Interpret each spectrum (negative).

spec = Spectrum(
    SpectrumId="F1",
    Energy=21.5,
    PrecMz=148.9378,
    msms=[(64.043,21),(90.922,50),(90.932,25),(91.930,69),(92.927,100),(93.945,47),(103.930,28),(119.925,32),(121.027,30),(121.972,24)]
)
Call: Reads as inorganic or metal-containing ion. Estimated probability 0.80. The spectrum may be mixed. It comes off at 126 s.

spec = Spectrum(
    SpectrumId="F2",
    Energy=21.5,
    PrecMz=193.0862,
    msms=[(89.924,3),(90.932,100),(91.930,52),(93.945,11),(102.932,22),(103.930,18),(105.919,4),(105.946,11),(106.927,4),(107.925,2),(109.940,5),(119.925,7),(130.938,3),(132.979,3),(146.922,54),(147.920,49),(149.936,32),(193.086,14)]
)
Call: Reads as inorganic or metal-containing ion. Estimated probability 0.80. The spectrum may be mixed. It comes off at 126 s.

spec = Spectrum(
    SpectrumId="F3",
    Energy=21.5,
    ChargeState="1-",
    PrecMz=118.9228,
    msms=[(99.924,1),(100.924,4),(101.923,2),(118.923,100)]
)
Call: Reads as inorganic or metal-containing ion. Estimated probability 0.80. It comes off at 125 s.

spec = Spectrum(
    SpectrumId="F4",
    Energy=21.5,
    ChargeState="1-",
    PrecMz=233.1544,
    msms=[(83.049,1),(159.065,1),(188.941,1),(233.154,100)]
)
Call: Best ion formula, uncertain: C15H21O2-. May be an in-source fragment. It comes off at 124 s.

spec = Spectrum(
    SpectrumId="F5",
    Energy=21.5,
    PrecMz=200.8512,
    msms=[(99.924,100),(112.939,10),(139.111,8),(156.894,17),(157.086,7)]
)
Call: Reads as inorganic or metal-containing ion. This scan alone may not settle the call. Estimated probability 0.78. The spectrum may be mixed. It comes off at 125 s.

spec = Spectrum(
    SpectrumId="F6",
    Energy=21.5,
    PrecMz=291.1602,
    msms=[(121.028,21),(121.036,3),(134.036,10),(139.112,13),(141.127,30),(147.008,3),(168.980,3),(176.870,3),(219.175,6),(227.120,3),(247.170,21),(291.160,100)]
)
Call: Best ion formula, uncertain: C17H23O4-. This scan alone may not settle the call. It comes off at 127 s.

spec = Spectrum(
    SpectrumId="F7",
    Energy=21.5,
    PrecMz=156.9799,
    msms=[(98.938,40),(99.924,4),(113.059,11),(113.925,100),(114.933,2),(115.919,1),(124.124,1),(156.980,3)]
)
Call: Reads as inorganic or metal-containing ion. Estimated probability 0.80. It comes off at 124 s.

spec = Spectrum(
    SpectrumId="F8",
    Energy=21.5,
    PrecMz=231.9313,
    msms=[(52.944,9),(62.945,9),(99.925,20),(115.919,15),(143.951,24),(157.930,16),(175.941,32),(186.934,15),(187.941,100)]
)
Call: Reads as inorganic or metal-containing ion. Estimated probability 0.80. It comes off at 124 s.

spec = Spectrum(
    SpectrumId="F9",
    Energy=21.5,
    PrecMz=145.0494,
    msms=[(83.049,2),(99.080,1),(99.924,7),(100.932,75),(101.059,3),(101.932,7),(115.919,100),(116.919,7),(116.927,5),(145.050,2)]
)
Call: Reads as inorganic or metal-containing ion. Estimated probability 0.80. The spectrum may be mixed. It comes off at 127 s.

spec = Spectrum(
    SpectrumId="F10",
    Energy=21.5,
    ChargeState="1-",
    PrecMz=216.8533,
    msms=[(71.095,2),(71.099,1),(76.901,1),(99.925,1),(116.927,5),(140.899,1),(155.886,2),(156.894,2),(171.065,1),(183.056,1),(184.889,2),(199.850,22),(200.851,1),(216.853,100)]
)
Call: Reads as inorganic or metal-containing ion. Estimated probability 0.80. It comes off at 124 s.

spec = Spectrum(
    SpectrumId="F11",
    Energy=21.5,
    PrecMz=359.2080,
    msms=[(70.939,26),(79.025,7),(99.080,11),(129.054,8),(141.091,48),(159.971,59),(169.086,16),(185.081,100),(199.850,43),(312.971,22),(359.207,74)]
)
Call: Best ion formula, uncertain: C18H31O7-. This scan alone may not settle the call. The spectrum may be mixed. It comes off at 124 s.

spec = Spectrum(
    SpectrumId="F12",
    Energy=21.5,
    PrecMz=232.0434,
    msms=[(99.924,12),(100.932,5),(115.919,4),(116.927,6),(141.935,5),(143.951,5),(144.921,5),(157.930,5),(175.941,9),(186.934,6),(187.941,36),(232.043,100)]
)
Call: Reads as inorganic or metal-containing ion. Estimated probability 0.80. The spectrum may be mixed. It comes off at 124 s.

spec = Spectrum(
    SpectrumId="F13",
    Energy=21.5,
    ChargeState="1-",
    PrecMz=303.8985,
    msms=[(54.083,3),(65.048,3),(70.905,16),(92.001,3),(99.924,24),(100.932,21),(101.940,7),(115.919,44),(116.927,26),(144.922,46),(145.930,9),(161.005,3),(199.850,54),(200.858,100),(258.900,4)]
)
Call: Reads as inorganic or metal-containing ion. Estimated probability 0.80. It comes off at 125 s.

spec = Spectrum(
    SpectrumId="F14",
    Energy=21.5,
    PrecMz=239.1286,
    msms=[(93.033,4),(101.059,6),(112.984,4),(154.062,13),(156.943,2),(167.142,3),(182.057,3),(195.138,100,"C12H19O2- (loss of CO2)"),(223.027,10),(239.128,25,"precursor")]
)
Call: C13H19O4-; most likely C13H20O4 as [M-H]-. No structure assigned. This scan alone may not settle the call. Estimated probability 0.92. It comes off at 125 s.
Candidates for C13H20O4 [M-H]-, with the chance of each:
CC(C)CC(=O)C1=C(O)C(CC(C)C)OC1=O 0.06
CC(C)(C)C(=O)C1(O)OC(=O)C=C1C(C)(C)C (in silico) 0.06
none of these 0.88

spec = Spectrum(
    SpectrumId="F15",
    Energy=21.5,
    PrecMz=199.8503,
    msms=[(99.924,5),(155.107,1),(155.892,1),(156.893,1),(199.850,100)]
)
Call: Reads as inorganic or metal-containing ion. Estimated probability 0.80. It comes off at 125 s.

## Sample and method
Source: Solanum lycopersicum
MS platform: Thermo Q Exactive Plus Orbitrap
This injection: treatment: hypoxia (48 h waterlogging); method: C30 reversed phase, negative mode; extract: isopropanol/chloroform/methanol lipid extraction; material: roots; strain: Moneymaker; chromatography: Reversed phase; Thermo Accucore C30 (150 x 2.1mm,2.6um)
Project: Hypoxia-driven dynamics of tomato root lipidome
